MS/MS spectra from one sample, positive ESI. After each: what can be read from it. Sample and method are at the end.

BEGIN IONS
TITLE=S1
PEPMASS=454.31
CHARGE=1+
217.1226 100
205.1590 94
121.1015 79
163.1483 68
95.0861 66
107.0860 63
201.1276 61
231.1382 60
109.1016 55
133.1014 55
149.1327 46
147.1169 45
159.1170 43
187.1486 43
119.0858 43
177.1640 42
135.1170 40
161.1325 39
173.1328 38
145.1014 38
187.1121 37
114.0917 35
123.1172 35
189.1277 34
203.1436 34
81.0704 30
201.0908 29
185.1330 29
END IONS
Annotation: Fragments with one fitting formula: 173.1328 C13H17+, 163.1483 C12H19+, 161.1325 C12H17+, 149.1327 C11H17+, 119.0858 C9H11+, 114.0917 C6H12NO+, 109.1016 C8H13+, 107.0860 C8H11+, 95.0861 C7H11+, 81.0704 C6H9+. No confident formula. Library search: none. RT 278 s.

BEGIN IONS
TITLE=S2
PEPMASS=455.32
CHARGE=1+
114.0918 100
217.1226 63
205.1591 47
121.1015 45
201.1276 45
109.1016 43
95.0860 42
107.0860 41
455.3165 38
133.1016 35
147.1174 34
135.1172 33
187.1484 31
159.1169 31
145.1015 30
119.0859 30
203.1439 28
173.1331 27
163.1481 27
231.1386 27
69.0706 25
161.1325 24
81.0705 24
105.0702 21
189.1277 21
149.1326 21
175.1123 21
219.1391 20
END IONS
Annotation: Fragments with one fitting formula: 173.1331 C13H17+, 163.1481 C12H19+, 161.1325 C12H17+, 149.1326 C11H17+, 119.0859 C9H11+, 114.0918 C6H12NO+, 109.1016 C8H13+, 107.0860 C8H11+, 105.0702 C8H9+, 95.0860 C7H11+, 81.0705 C6H9+, 69.0706 C5H9+. No confident formula. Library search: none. RT 279 s.

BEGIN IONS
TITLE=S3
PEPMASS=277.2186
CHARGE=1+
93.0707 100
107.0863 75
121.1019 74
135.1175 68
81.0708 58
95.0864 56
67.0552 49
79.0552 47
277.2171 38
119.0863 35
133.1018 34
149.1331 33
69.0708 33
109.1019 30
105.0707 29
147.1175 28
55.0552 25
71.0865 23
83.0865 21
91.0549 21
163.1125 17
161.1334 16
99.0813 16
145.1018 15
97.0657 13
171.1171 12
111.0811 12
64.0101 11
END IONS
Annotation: Fragments with one fitting formula: 163.1125 C11H15O+, 161.1334 C12H17+, 149.1331 C11H17+, 119.0863 C9H11+, 111.0811 C7H11O+, 109.1019 C8H13+, 107.0863 C8H11+, 105.0707 C8H9+, 99.0813 C6H11O+, 97.0657 C6H9O+, 95.0864 C7H11+, 93.0707 C7H9+, 91.0549 C7H7+, 83.0865 C6H11+, 81.0708 C6H9+, 79.0552 C6H7+, 71.0865 C5H11+, 69.0708 C5H9+, 67.0552 C5H7+, 55.0552 C4H7+. Commonly read as 91.0549 (benzyl or tropylium), though other structures fit. No confident formula. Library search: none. RT 276 s.

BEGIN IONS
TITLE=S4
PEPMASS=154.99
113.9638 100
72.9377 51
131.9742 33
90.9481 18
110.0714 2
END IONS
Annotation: Likely inorganic or metal-containing ion. Estimated probability 0.80. RT 281 s.

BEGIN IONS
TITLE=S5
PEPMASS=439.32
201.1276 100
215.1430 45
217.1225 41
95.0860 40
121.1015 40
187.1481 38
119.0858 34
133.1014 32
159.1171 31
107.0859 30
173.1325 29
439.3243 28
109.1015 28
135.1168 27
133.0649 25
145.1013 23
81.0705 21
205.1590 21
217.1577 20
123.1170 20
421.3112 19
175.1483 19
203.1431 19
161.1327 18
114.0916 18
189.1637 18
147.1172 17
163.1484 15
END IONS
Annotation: Fragments with one fitting formula: 173.1325 C13H17+, 163.1484 C12H19+, 161.1327 C12H17+, 119.0858 C9H11+, 109.1015 C8H13+, 107.0859 C8H11+, 95.0860 C7H11+, 81.0705 C6H9+. No confident formula. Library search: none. RT 279 s.

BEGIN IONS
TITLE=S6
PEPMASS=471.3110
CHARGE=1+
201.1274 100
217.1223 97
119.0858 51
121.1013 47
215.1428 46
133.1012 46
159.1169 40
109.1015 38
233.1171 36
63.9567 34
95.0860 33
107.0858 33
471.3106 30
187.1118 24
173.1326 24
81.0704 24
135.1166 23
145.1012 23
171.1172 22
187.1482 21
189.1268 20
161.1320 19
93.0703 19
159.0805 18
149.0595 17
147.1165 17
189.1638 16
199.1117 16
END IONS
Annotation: Fragments with one fitting formula: 173.1326 C13H17+, 171.1172 C13H15+, 161.1320 C12H17+, 119.0858 C9H11+, 109.1015 C8H13+, 107.0858 C8H11+, 95.0860 C7H11+, 93.0703 C7H9+, 81.0704 C6H9+. No confident formula. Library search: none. RT 280 s.

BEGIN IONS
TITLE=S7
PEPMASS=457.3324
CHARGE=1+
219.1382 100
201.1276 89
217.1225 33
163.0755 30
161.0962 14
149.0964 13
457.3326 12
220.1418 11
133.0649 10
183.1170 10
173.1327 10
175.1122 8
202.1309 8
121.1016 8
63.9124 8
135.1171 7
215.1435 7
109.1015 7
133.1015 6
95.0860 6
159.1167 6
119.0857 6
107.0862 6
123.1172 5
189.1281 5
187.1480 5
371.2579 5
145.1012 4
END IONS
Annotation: Fragments with one fitting formula: 173.1327 C13H17+, 119.0857 C9H11+, 109.1015 C8H13+, 107.0862 C8H11+, 95.0860 C7H11+. No confident formula. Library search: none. RT 279 s.

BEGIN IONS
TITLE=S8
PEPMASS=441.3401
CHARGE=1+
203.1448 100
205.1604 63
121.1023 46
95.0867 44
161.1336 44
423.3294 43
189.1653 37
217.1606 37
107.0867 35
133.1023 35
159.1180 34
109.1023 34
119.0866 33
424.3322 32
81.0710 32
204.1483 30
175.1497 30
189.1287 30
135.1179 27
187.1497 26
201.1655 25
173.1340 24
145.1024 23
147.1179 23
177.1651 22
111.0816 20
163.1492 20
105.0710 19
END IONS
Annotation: Fragments with one fitting formula: 163.1492 C12H19+, 161.1336 C12H17+, 119.0866 C9H11+, 109.1023 C8H13+, 105.0710 C8H9+, 95.0867 C7H11+. No confident formula. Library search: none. RT 276 s.

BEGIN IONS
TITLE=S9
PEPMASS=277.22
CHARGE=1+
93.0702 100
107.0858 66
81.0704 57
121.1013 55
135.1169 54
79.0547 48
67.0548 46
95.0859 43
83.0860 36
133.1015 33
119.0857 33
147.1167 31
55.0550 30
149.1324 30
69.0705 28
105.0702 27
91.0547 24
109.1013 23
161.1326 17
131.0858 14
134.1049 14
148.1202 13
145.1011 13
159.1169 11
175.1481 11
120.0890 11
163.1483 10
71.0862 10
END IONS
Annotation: Fragments with one fitting formula: 71.0862 C5H11+, 69.0705 C5H9+, 67.0548 C5H7+, 55.0550 C4H7+. No confident formula. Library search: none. RT 280 s.

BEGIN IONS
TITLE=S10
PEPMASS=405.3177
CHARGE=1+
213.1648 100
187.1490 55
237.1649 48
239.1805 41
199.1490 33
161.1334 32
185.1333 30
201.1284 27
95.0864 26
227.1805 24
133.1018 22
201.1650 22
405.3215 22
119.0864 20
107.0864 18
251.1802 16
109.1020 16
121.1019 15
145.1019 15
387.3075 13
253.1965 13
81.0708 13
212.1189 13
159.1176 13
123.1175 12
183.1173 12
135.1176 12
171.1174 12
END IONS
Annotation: Fragments with one fitting formula: 171.1174 C13H15+, 161.1334 C12H17+, 119.0864 C9H11+, 109.1020 C8H13+, 107.0864 C8H11+, 95.0864 C7H11+, 81.0708 C6H9+. No confident formula. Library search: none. RT 277 s.

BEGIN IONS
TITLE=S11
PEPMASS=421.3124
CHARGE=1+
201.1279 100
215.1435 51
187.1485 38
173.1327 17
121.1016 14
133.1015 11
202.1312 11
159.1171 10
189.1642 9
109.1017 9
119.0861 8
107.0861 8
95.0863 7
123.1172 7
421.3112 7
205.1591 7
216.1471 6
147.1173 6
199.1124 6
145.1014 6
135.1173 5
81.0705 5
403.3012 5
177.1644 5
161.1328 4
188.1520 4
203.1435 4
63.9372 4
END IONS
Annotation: Fragments with one fitting formula: 173.1327 C13H17+, 119.0861 C9H11+, 109.1017 C8H13+, 107.0861 C8H11+, 95.0863 C7H11+. No confident formula. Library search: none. RT 277 s.

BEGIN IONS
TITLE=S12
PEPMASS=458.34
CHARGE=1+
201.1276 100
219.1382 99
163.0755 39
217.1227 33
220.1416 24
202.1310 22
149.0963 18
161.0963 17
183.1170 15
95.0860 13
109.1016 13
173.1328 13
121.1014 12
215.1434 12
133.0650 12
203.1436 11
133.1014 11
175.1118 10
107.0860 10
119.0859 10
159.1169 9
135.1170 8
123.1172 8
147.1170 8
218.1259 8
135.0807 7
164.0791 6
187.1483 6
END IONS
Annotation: Fragments with one fitting formula: 173.1328 C13H17+, 119.0859 C9H11+, 109.1016 C8H13+, 107.0860 C8H11+, 95.0860 C7H11+. No confident formula. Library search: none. RT 278 s.

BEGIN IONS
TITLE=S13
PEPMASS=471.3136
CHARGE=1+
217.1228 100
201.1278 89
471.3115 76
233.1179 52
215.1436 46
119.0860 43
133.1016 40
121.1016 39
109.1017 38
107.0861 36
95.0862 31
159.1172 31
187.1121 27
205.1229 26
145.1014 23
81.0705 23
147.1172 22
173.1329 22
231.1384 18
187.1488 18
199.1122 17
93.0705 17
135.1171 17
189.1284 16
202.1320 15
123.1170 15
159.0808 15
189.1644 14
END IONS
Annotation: Fragments with one fitting formula: 173.1329 C13H17+, 119.0860 C9H11+, 109.1017 C8H13+, 107.0861 C8H11+, 95.0862 C7H11+, 93.0705 C7H9+, 81.0705 C6H9+. No confident formula. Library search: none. RT 277 s.

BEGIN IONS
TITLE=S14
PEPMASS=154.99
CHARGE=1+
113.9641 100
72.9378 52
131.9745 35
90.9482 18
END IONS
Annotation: Likely inorganic or metal-containing ion. Estimated probability 0.80. RT 277 s.

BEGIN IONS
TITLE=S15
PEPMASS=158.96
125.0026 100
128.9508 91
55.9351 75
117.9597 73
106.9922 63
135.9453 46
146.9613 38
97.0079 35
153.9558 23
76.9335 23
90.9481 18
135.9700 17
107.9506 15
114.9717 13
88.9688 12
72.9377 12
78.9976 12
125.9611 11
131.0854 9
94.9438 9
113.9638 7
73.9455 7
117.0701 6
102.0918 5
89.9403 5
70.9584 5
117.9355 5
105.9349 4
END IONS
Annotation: Likely calcium adduct ion: CaC4H2NO2Na+. Estimated probability 0.69. RT 280 s.

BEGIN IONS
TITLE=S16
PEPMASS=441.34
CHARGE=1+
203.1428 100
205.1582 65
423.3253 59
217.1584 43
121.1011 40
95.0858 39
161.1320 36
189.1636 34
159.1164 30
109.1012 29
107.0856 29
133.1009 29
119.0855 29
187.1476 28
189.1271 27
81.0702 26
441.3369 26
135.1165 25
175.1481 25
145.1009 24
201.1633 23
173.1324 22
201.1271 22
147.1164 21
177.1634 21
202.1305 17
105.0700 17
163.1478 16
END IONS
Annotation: Fragments with one fitting formula: 173.1324 C13H17+, 163.1478 C12H19+, 161.1320 C12H17+, 119.0855 C9H11+, 109.1012 C8H13+, 107.0856 C8H11+, 105.0700 C8H9+, 95.0858 C7H11+, 81.0702 C6H9+. No confident formula. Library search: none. RT 276 s.

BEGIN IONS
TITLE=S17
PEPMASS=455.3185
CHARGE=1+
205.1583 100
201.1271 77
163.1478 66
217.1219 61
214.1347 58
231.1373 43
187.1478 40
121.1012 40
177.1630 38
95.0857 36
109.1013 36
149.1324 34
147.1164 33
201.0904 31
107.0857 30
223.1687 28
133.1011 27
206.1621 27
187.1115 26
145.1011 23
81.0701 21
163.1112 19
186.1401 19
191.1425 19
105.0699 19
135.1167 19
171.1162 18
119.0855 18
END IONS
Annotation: Fragments with one fitting formula: 163.1478 C12H19+, 149.1324 C11H17+, 119.0855 C9H11+, 109.1013 C8H13+, 107.0857 C8H11+, 105.0699 C8H9+, 95.0857 C7H11+, 81.0701 C6H9+. No confident formula. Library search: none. RT 275 s.

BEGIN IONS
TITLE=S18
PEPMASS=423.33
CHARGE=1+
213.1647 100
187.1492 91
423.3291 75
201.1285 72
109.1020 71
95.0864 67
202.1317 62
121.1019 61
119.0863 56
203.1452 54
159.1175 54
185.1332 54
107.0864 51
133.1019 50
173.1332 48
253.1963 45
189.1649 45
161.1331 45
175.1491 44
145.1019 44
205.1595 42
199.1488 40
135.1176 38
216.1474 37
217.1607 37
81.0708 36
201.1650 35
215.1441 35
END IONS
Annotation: Fragments with one fitting formula: 173.1332 C13H17+, 161.1331 C12H17+, 119.0863 C9H11+, 109.1020 C8H13+, 107.0864 C8H11+, 95.0864 C7H11+, 81.0708 C6H9+. No confident formula. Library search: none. RT 277 s.

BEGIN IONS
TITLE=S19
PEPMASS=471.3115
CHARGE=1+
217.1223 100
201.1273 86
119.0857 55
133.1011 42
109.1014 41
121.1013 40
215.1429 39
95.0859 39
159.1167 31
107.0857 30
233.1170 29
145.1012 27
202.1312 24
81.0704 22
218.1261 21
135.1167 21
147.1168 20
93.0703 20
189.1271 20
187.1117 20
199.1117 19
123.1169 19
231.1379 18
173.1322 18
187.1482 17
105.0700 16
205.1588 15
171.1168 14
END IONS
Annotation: Fragments with one fitting formula: 173.1322 C13H17+, 171.1168 C13H15+, 119.0857 C9H11+, 109.1014 C8H13+, 107.0857 C8H11+, 105.0700 C8H9+, 95.0859 C7H11+, 93.0703 C7H9+, 81.0704 C6H9+. No confident formula. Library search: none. RT 280 s.

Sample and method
Sample origin: Euphorbiaceae
MS platform: Q-Exactive Plus
Preparation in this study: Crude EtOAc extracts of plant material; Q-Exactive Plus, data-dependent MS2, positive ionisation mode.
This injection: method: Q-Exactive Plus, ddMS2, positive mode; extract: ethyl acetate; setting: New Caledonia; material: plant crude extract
Title: New Caledonian Euphorbiaceae part1
